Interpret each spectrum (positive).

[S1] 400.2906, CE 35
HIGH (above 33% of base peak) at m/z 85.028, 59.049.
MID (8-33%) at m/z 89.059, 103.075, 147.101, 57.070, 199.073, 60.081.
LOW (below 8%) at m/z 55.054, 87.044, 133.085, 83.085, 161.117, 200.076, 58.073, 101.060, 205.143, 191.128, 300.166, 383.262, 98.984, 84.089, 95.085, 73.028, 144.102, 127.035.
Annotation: Ion C18H42NO8+, likely [M+NH4]+ of C18H38O8; structure open. Likely class: Organooxygen compounds. A better scan would help confirm this. (p = 0.92) The spectrum may be mixed. Observed at 1.3 min.
Peak formulas, by exact mass: m/z 55.054 C4H7+ | m/z 57.070 C4H9+ | m/z 59.049 C3H7O+ | m/z 83.085 C6H11+ | m/z 85.028 C4H5O2+ | m/z 87.044 C4H7O2+ | m/z 89.059 C4H9O2+ | m/z 103.075 C5H11O2+ | m/z 133.085 C6H13O3+ | m/z 147.101 C7H15O3+ | m/z 161.117 C8H17O3+

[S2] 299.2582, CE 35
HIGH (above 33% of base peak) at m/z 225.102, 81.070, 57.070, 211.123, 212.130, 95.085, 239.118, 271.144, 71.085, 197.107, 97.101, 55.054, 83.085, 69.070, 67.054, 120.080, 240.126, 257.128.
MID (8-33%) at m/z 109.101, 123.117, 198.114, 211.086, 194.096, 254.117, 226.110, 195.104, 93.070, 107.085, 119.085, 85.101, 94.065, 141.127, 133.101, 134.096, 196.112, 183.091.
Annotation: Small ions: 141.127 C9H17O+, 123.117 C9H15+, 109.101 C8H13+, 97.101 C7H13+, 95.085 C7H11+, 94.065 C6H8N+, 93.070 C7H9+, 85.101 C6H13+, 83.085 C6H11+, 81.070 C6H9+, 71.085 C5H11+, 69.070 C5H9+, 67.054 C5H7+, 57.070 C4H9+, 55.054 C4H7+. The spectrum may be mixed. Observed at 1.3 min.

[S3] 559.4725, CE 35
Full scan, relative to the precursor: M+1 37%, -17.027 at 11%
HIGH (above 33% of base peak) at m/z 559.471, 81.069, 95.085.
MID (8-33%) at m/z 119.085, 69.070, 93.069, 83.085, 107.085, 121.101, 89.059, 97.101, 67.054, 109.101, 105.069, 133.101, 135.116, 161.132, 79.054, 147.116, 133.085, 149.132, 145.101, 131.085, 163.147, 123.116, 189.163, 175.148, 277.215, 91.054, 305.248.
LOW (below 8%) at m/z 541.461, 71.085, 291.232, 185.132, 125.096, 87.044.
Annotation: Tentative composition C36H63O4+. (p = 0.82). Observed at 1.4 min.
Peak formulas, by exact mass: m/z 67.054 C5H7+ | m/z 69.070 C5H9+ | m/z 71.085 C5H11+ | m/z 79.054 C6H7+ | m/z 81.069 C6H9+ | m/z 83.085 C6H11+ | m/z 87.044 C4H7O2+ | m/z 91.054 C7H7+ | m/z 93.069 C7H9+ | m/z 95.085 C7H11+ | m/z 97.101 C7H13+ | m/z 105.069 C8H9+ | m/z 107.085 C8H11+ | m/z 109.101 C8H13+ | m/z 119.085 C9H11+ | m/z 121.101 C9H13+ | m/z 123.116 C9H15+ | m/z 125.096 C8H13O+ | m/z 131.085 C10H11+ | m/z 133.101 C10H13+ | m/z 135.116 C10H15+ | m/z 145.101 C11H13+ | m/z 147.116 C11H15+ | m/z 149.132 C11H17+ | m/z 161.132 C12H17+ | m/z 163.147 C12H19+ | m/z 175.148 C13H19+ | m/z 185.132 C14H17+ | m/z 189.163 C14H21+ | m/z 277.215 C18H29O2+ | m/z 291.232 C19H31O2+ | m/z 541.461 C36H61O3+ (H2O lost) | m/z 559.471 C36H63O4+ (precursor)

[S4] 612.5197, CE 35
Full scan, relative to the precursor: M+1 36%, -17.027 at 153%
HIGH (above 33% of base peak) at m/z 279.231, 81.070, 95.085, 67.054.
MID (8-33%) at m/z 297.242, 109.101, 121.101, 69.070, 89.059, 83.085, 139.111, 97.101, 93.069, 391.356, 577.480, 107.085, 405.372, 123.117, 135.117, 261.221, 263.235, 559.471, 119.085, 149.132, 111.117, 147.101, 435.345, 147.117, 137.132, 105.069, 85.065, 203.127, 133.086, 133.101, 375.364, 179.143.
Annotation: Probably FA 36:3;O4, C36H66O6, as [M+NH4]+. (p = 0.79). Observed at 1.4 min.
Peak formulas, by exact mass: m/z 67.054 C5H7+ | m/z 69.070 C5H9+ | m/z 81.070 C6H9+ | m/z 83.085 C6H11+ | m/z 85.065 C5H9O+ | m/z 93.069 C7H9+ | m/z 95.085 C7H11+ | m/z 97.101 C7H13+ | m/z 105.069 C8H9+ | m/z 107.085 C8H11+ | m/z 109.101 C8H13+ | m/z 111.117 C8H15+ | m/z 119.085 C9H11+ | m/z 121.101 C9H13+ | m/z 123.117 C9H15+ | m/z 133.101 C10H13+ | m/z 135.117 C10H15+ | m/z 137.132 C10H17+ | m/z 139.111 C9H15O+ | m/z 147.101 C7H15O3+ | m/z 147.117 C11H15+ | m/z 149.132 C11H17+ | m/z 179.143 C12H19O+ | m/z 203.127 C10H19O4+ | m/z 261.221 C18H29O+ | m/z 263.235 C18H31O+ | m/z 279.231 C18H31O2+ | m/z 297.242 C18H33O3+ | m/z 391.356 C26H47O2+ | m/z 405.372 C27H49O2+ | m/z 559.471 C36H63O4+ (2 H2O + NH3 lost) | m/z 577.480 C36H65O5+ (H2O + NH3 lost)

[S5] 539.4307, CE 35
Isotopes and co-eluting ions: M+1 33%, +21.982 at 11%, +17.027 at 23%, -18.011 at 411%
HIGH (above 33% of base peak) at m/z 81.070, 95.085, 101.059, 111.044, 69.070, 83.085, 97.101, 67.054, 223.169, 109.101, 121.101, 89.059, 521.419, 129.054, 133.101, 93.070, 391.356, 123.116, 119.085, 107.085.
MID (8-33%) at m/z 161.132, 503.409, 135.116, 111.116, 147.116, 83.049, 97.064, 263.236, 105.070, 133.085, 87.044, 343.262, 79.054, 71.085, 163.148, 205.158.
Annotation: Neutral losses: H2O to 521.419, 2 H2O to 503.409. Small ions: 163.148 C12H19+, 161.132 C12H17+, 147.116 C11H15+, 135.116 C10H15+, 133.101 C10H13+, 133.085 C6H13O3+, 129.054 C6H9O3+, 123.116 C9H15+, 121.101 C9H13+, 119.085 C9H11+, 111.116 C8H15+, 111.044 C6H7O2+, 109.101 C8H13+, 107.085 C8H11+, 105.070 C8H9+, 101.059 C5H9O2+, 97.101 C7H13+, 97.064 C6H9O+, 95.085 C7H11+, 93.070 C7H9+, 89.059 C4H9O2+, 87.044 C4H7O2+, 83.085 C6H11+, 83.049 C5H7O+, 81.070 C6H9+, 79.054 C6H7+, 71.085 C5H11+, 69.070 C5H9+, 67.054 C5H7+. Observed at 1.4 min.

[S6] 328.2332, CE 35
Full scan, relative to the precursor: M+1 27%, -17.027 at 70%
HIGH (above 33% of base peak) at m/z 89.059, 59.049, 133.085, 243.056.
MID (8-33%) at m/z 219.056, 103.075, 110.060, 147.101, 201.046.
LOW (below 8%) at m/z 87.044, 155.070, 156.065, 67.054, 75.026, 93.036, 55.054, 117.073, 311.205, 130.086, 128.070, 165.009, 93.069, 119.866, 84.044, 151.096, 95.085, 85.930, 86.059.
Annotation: Tentatively COCCOCCOCCOCCCOCCOCCO or a related isomer (C14H30O7, [M+NH4]+). Likely class: Organooxygen compounds. (p = 0.50). Observed at 1.4 min.
Candidates for C14H30O7 [M+NH4]+, with the chance of each: COCCOCCOCCOCCOCCOCCOC, p=21% | COCCOCCOCCOCCCOCCOCCO, p=16% | OCCOCCOCCCOCCCOCCOCCO, p=7% | something else, p=56%
Peak formulas, by exact mass: m/z 59.049 C3H7O+ | m/z 67.054 C5H7+ | m/z 87.044 C4H7O2+ | m/z 89.059 C4H9O2+ | m/z 103.075 C5H11O2+ | m/z 133.085 C6H13O3+ (C8H21NO4 lost) | m/z 147.101 C7H15O3+ (C7H19NO4 lost) | m/z 155.070 C8H11O3+ (C6H23NO4 lost) | m/z 156.065 C7H10NO3+ (C7H24O4 lost)

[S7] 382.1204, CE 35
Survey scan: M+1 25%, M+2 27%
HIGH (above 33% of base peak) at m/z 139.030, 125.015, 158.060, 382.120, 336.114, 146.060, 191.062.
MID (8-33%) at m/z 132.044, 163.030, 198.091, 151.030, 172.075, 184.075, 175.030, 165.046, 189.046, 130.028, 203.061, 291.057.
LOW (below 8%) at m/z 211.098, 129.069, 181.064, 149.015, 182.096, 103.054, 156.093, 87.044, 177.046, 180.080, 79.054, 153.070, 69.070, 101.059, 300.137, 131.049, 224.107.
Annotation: Tentative composition C22H21ClNO3+. (p = 0.55). Observed at 1.4 min.
Peak formulas, by exact mass: m/z 69.070 C5H9+ | m/z 79.054 C6H7+ | m/z 87.044 C4H7O2+ | m/z 103.054 C8H7+ | m/z 125.015 C7H6Cl+ | m/z 129.069 C10H9+ | m/z 132.044 C8H6NO+ | m/z 139.030 C8H8Cl+ | m/z 146.060 C9H8NO+ | m/z 149.015 C9H6Cl+ | m/z 151.030 C9H8Cl+ | m/z 153.070 C12H9+ | m/z 158.060 C10H8NO+ | m/z 163.030 C10H8Cl+ | m/z 165.046 C10H10Cl+ | m/z 172.075 C11H10NO+ | m/z 175.030 C11H8Cl+ | m/z 177.046 C11H10Cl+ | m/z 180.080 C13H10N+ | m/z 181.064 C13H9O+ | m/z 182.096 C13H12N+ | m/z 184.075 C12H10NO+ (C10H11ClO2 lost) | m/z 189.046 C12H10Cl+ (C10H11NO3 lost) | m/z 191.062 C12H12Cl+ (C10H9NO3 lost) | m/z 198.091 C13H12NO+ (C9H9ClO2 lost) | m/z 203.061 C13H12Cl+ (C9H9NO3 lost) | m/z 291.057 C19H12ClO+ (C3H9NO2 lost) | m/z 336.114 C21H19ClNO+ (CH2O2 lost) | m/z 382.120 C22H21ClNO3+ (precursor)

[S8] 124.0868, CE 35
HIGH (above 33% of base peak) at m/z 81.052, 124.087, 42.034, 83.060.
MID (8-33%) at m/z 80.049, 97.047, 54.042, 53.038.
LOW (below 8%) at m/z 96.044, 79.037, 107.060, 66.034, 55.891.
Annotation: Ion formula C6H10N3+; adduct and structure open. This ion alone may not settle the call. (p = 0.98) The spectrum may be mixed. Observed at 1.6 min.
Peak formulas, by exact mass: m/z 42.034 C2H4N+ (C4H6N2 lost) | m/z 53.038 C4H5+ (C2H5N3 lost) | m/z 66.034 C4H4N+ (C2H6N2 lost) | m/z 80.049 C5H6N+ (CH4N2 lost) | m/z 83.060 C4H7N2+ (C2H3N lost) | m/z 107.060 C6H7N2+ (NH3 lost) | m/z 124.087 C6H10N3+ (precursor)

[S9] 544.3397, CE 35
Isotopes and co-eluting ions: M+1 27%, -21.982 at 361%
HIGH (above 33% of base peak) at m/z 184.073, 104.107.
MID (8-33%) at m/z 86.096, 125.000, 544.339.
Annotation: A weak lead: LPC 20:4, C28H50NO7P, [M+H]+. (p = 0.54). Observed at 1.7 min.
Peak formulas, by exact mass: m/z 86.096 C5H12N+ | m/z 104.107 C5H14NO+ | m/z 125.000 C2H6O4P+ | m/z 184.073 C5H15NO4P+ | m/z 544.339 C28H51NO7P+ (precursor)

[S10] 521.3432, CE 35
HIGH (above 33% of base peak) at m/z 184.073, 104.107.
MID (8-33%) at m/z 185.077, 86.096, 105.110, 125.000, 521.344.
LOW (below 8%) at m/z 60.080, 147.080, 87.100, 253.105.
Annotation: Probably LPC 18:2, C26H50NO7P, as [M+H]+. What was isolated is the M+1 isotope of that ion. (p = 0.83). Observed at 1.8 min.

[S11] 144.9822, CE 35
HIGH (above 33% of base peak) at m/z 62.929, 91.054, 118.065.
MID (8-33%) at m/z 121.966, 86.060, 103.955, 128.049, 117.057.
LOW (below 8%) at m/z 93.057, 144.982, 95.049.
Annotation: Unknown. The spectrum may be mixed. Observed at 2.2 min.

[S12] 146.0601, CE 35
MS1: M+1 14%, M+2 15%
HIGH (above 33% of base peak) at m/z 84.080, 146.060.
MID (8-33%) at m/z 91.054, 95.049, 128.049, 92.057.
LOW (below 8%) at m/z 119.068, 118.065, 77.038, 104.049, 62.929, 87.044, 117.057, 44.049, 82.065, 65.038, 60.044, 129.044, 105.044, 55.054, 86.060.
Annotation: Ion formula C9H8NO+; adduct and structure open. Observed at 2.2 min.

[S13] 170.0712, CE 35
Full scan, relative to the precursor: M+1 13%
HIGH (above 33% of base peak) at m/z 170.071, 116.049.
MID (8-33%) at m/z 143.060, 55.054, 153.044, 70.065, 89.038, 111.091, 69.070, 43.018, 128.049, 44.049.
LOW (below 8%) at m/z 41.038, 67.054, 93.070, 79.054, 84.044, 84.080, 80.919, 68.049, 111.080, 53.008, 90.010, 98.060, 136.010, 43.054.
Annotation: Ion C10H8N3+, likely [M+H]+ of C10H7N3; structure open. Observed at 2.4 min.

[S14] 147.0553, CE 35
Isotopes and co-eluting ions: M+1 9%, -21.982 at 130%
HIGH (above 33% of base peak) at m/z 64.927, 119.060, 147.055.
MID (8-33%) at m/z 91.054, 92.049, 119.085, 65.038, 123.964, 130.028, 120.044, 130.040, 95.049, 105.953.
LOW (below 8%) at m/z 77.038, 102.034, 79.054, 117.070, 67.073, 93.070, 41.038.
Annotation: Ion C8H7N2O+, likely [M+H]+ of C8H6N2O; structure open. (p = 0.82). Observed at 2.6 min.
Peak formulas, by exact mass: m/z 65.038 C5H5+ (C3H2N2O lost) | m/z 77.038 C6H5+ (C2H2N2O lost) | m/z 79.054 C6H7+ (C2N2O lost) | m/z 91.054 C7H7+ (CN2O lost) | m/z 92.049 C6H6N+ (C2HNO lost) | m/z 102.034 C7H4N+ (CH3NO lost) | m/z 119.060 C7H7N2+ (CO lost) | m/z 120.044 C7H6NO+ (HCN lost) | m/z 147.055 C8H7N2O+ (precursor)

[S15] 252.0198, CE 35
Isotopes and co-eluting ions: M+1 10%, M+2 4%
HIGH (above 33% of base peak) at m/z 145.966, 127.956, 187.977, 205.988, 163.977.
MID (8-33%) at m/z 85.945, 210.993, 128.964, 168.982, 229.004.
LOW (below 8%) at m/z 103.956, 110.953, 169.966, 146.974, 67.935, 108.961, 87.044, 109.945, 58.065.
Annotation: Reads as inorganic or metal-containing ion. (p = 0.80). Observed at 2.6 min.

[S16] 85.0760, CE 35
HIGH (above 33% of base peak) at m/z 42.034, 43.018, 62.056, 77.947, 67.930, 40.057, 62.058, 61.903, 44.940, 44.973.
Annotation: Ion C4H9N2+, likely [M+H]+ of C4H8N2; structure open. Some main peaks are unassigned, so the spectrum may be mixed. Observed at 2.8 min.

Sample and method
Sample origin: Homo sapiens
Mass spectrometer: Thermo Orbitrap Fusion Lumos Tribrid
Material: bone marrow serum
Treatment: CD19 CAR T cell therapy
Clinical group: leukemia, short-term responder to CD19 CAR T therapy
Method: HILIC positive
Time: day 28 after CAR T infusion
Sample: outcome: Short term responders
Dataset: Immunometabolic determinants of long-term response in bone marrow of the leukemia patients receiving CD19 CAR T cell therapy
